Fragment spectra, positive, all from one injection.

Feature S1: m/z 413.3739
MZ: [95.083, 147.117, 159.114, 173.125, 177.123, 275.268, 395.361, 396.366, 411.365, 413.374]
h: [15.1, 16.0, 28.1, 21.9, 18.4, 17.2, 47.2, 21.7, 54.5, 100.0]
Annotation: Ion formula probably C29H49O+. Retention 8.4 min.

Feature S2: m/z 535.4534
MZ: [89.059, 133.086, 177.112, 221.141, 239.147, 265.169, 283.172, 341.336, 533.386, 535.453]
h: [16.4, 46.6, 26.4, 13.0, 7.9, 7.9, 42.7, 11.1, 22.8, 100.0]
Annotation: Likely formula C30H62O7 ([M+H]+, ion C30H63O7+). Retention 8.5 min.

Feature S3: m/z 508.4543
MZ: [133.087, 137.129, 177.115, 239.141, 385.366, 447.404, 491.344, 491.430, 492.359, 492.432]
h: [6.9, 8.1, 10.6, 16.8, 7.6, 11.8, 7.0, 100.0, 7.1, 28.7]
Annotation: Ion formula probably C28H62NO6+. Another ion of the same compound would help confirm this. Retention 8.6 min.
Peak assignments: 491.430 = C28H59O6+ (loss of NH3) | 447.404 = C26H55O5+ (loss of C2H7NO)

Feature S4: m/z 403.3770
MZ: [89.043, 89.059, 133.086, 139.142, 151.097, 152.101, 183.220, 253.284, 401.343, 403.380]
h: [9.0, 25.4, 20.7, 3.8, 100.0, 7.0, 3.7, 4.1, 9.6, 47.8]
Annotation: Likely formula C24H50O4 ([M+H]+, ion C24H51O4+). This scan alone may not settle the call. Retention 8.6 min.
Structure candidates for C24H50O4 [M+H]+, most likely first: 2-[2-(2-octadecoxyethoxy)ethoxy]ethanol, CCCCCCCCCCCCCCCCCCOCCOCCOCCO 24% | 1-[2-[2-(2-nonoxyethoxy)ethoxy]ethoxy]nonane, CCCCCCCCCOCCOCCOCCOCCCCCCCCC 3% | none of these 73%
Peak assignments: 403.380 = precursor | 151.097 = C6H15O4+

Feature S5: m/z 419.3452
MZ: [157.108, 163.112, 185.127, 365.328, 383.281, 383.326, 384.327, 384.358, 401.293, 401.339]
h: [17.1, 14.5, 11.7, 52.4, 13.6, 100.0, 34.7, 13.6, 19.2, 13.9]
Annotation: Mass differences fit H2O to 401.339, 2 H2O to 383.326. No confident formula. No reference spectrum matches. Retention 8.3 min.

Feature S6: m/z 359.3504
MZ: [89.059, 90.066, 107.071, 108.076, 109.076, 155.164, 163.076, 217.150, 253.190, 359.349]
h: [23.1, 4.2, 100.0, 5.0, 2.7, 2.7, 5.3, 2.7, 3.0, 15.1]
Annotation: Likely formula C22H46O3 ([M+H]+, ion C22H47O3+). This scan alone may not settle the call. Retention 8.6 min.
Structure candidates for C22H46O3 [M+H]+, most likely first: 2-(2-octadecoxyethoxy)ethanol, CCCCCCCCCCCCCCCCCCOCCOCCO 32% | none of these 68%
Peak assignments: 359.349 = precursor | 107.071 = C4H11O3+

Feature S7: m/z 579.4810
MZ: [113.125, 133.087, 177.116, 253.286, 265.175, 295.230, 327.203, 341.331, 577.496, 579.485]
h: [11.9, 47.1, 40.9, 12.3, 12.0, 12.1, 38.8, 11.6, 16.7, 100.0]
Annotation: Ion formula probably C32H67O8+. Retention 8.5 min.

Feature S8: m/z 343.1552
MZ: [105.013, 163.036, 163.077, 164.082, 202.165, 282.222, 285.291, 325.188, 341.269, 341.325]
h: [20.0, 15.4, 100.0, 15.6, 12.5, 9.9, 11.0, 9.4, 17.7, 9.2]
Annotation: Tentatively Di(propylene glycol) dibenzoate, CC(COCC(C)OC(=O)c1ccccc1)OC(=O)c1ccccc1 (C20H22O5, [M+H]+). Retention 8.6 min.
Structure candidates for C20H22O5 [M+H]+, most likely first: Di(propylene glycol) dibenzoate, CC(COCC(C)OC(=O)c1ccccc1)OC(=O)c1ccccc1 56% | none of these 44%
Peak assignments: 163.077 = C10H11O2+ (loss of C10H12O3)

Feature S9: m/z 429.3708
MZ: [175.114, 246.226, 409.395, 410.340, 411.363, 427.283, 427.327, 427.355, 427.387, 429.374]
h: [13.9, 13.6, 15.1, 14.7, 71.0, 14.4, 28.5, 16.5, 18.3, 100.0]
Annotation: Ion formula probably C29H49O2+. Retention 8.8 min.

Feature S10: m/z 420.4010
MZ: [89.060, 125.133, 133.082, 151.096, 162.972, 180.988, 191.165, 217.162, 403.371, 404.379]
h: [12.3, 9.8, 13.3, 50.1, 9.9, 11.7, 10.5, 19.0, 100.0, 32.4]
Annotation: By mass alone: 125.133 C9H17+, 89.060 C4H9O2+. No confident formula. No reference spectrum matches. Retention 8.6 min.

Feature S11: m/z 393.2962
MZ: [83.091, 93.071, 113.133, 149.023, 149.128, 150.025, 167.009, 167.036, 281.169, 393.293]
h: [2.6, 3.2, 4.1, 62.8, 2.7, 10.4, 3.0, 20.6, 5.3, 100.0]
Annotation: By mass alone: 113.133 C8H17+, 93.071 C7H9+. No confident formula. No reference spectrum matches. Retention 8.4 min.

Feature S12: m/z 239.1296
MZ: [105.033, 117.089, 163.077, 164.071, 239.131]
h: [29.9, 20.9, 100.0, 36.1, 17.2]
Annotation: Likely formula C13H18O4 ([M+H]+, ion C13H19O4+). This scan alone may not settle the call. Retention 8.8 min.
Structure candidates for C13H18O4 [M+H]+, most likely first: 1-(2-hydroxypropoxy)propan-2-yl benzoate, CC(O)COCC(C)OC(=O)c1ccccc1 26% | 3-(3-hydroxypropoxy)propyl benzoate, O=C(OCCCOCCCO)c1ccccc1 9% | 2-(2-hydroxypropoxy)propyl benzoate, CC(O)COC(C)COC(=O)c1ccccc1 4% | 1-(1-hydroxypropan-2-yloxy)propan-2-yl benzoate, CC(CO)OCC(C)OC(=O)c1ccccc1 4% | none of these 57%
Peak assignments: 163.077 = C10H11O2+ (loss of C3H8O2) | 105.033 = C7H5O+ (loss of C6H14O3)

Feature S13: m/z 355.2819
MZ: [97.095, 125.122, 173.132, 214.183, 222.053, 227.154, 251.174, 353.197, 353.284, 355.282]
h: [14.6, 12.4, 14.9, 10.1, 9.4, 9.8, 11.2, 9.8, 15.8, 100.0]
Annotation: Ion formula probably C21H39O4+. This scan alone may not settle the call. Retention 8.8 min.

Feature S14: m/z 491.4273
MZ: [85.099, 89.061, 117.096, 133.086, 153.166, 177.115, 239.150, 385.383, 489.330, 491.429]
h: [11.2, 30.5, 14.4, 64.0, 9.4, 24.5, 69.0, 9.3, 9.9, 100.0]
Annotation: Likely formula C28H58O6 ([M+H]+, ion C28H59O6+). Retention 8.6 min.
Structure candidates for C28H58O6 [M+H]+, most likely first: 2-[2-[2-[2-(2-octadecoxyethoxy)ethoxy]ethoxy]ethoxy]ethanol, CCCCCCCCCCCCCCCCCCOCCOCCOCCOCCOCCO 29% | CCCCCCCCCCOCCOCCOCCOCCOCCOCCCCCCCC 11% | CCCCCCCCCCCCOCCOCCOCCOCCOCCOCCCCCC 8% | CCCCCCCCCCCCCOCCOCCOCCOCCOCCOCCCCC 7% | CCCCCCCCCC(CCCCCCC)COCCOCCOCCOCCOCCO 4% | none of these 41%
Peak assignments: 491.429 = precursor | 239.150 = C10H23O6+

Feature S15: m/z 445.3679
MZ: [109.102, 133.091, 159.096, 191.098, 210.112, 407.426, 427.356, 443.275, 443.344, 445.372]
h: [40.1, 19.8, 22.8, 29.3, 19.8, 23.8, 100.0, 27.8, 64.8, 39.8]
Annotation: Ion formula probably C29H49O3+. Retention 8.3 min.

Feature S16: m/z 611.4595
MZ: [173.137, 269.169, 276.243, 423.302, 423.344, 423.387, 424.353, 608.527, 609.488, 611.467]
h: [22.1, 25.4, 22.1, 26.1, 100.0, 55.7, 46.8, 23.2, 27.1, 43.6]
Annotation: Ion formula probably C39H63O5+. This scan alone may not settle the call. Retention 8.8 min.

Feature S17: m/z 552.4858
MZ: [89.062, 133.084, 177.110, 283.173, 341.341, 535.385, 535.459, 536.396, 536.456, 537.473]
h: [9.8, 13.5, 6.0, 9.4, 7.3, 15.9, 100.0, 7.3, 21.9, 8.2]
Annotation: Mass differences fit NH3 to 535.459. No confident formula. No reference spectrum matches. Retention 8.5 min.

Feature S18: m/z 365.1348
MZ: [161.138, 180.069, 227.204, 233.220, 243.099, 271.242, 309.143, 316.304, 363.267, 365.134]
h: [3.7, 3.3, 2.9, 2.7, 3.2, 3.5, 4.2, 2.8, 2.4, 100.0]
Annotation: Ion formula probably C20H22NaO5+. Another ion of the same compound would help confirm this. Retention 8.2 min.

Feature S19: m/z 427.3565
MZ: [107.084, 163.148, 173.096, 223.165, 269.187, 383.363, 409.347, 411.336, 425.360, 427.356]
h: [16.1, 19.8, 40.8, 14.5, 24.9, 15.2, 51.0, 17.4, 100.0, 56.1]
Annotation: Ion formula probably C29H47O2+. Some main peaks are unassigned, so the spectrum may be mixed. Retention 8.7 min.

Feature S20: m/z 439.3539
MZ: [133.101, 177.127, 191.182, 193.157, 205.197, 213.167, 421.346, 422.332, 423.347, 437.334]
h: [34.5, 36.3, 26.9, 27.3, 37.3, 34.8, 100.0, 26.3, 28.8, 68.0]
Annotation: Ion formula probably C30H47O2+. This scan alone may not settle the call. Some main peaks are unassigned, so the spectrum may be mixed. Retention 8.3 min.

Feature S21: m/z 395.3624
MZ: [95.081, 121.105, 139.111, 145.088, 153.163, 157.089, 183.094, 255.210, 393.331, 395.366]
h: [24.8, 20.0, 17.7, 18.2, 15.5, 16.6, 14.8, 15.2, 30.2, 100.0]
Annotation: By mass alone: 153.163 C11H21+. No confident formula. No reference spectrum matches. Retention 8.8 min.

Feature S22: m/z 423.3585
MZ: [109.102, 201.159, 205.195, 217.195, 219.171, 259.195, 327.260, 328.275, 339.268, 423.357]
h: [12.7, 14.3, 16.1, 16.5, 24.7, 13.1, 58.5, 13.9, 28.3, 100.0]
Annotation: By mass alone: 109.102 C8H13+. No confident formula. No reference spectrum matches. Retention 8.4 min.

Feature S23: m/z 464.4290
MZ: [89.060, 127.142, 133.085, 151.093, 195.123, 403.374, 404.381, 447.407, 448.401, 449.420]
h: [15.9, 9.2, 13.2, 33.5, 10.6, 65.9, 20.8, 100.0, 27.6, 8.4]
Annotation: Composition C26H58NO5+; not identified further. This scan alone may not settle the call. Retention 8.6 min.
Peak assignments: 448.401 = C25H54NO5+ (loss of CH4) | 447.407 = C26H55O5+ (loss of NH3) | 403.374 = C24H51O4+ (loss of C2H7NO) | 195.123 = C8H19O5+

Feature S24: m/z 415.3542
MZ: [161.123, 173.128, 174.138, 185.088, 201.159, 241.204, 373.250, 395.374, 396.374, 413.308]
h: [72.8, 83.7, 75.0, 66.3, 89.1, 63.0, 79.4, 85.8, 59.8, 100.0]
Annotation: Ion formula probably C28H47O2+. This scan alone may not settle the call. Some main peaks are unassigned, so the spectrum may be mixed. Retention 8.6 min.

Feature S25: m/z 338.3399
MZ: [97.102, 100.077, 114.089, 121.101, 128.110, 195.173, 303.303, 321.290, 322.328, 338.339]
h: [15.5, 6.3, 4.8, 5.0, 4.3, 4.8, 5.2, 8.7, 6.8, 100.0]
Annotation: Composition C22H44NO+; not identified further. This scan alone may not settle the call. Retention 8.4 min.

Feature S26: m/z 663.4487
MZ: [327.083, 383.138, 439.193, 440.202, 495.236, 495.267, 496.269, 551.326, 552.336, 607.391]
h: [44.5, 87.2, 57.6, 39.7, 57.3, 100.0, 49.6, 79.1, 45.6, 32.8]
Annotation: Likely formula C42H63O4P ([M+H]+, ion C42H64O4P+). Retention 8.8 min.
Structure candidates for C42H63O4P [M+H]+, most likely first: Tris(2,4-di-tert-butylphenyl)phosphate, CC(C)(C)c1ccc(OP(=O)(Oc2ccc(C(C)(C)C)cc2C(C)(C)C)Oc2ccc(C(C)(C)C)cc2C(C)(C)C)c(C(C)(C)C)c1 31% | tris(2,6-ditert-butylphenyl) phosphate, CC(C)(C)c1cccc(C(C)(C)C)c1OP(=O)(Oc1c(C(C)(C)C)cccc1C(C)(C)C)Oc1c(C(C)(C)C)cccc1C(C)(C)C 3% | none of these 66%
Peak assignments: 607.391 = C38H56O4P+ (loss of C4H8) | 551.326 = C34H48O4P+ (loss of C8H16) | 495.267 = C30H40O4P+ (loss of C12H24) | 383.138 = C22H24O4P+

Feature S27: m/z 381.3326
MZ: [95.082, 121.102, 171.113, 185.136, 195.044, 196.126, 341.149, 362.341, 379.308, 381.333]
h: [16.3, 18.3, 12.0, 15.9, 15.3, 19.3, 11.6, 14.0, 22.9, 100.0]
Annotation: Ion formula probably C22H46NaO3+. Another ion of the same compound would help confirm this. Retention 8.7 min.

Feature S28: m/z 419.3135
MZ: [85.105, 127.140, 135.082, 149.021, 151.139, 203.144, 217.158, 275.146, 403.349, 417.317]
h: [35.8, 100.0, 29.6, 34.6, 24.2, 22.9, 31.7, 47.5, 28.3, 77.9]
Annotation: Ion formula probably C26H43O4+. Some main peaks are unassigned, so the spectrum may be mixed. Retention 8.8 min.

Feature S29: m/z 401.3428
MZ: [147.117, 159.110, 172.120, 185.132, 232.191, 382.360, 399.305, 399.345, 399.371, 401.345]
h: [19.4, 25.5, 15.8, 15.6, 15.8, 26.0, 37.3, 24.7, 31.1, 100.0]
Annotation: Ion formula probably C27H45O2+. This scan alone may not settle the call. Some main peaks are unassigned, so the spectrum may be mixed. Retention 8.2 min.

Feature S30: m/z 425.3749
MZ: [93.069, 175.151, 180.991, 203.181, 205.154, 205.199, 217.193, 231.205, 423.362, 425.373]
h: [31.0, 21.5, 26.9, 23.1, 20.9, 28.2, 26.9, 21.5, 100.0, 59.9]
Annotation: Ion formula probably C30H49O+. Some main peaks are unassigned, so the spectrum may be mixed. Retention 8.3 min.

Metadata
Sample origin: Homo sapiens
Acquired on: maXis
Method: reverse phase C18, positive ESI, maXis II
Extract: 80% methanol
Clinical group: deceased
Material: skin swab
Treatment: decomposition of donor body outdoors
Study: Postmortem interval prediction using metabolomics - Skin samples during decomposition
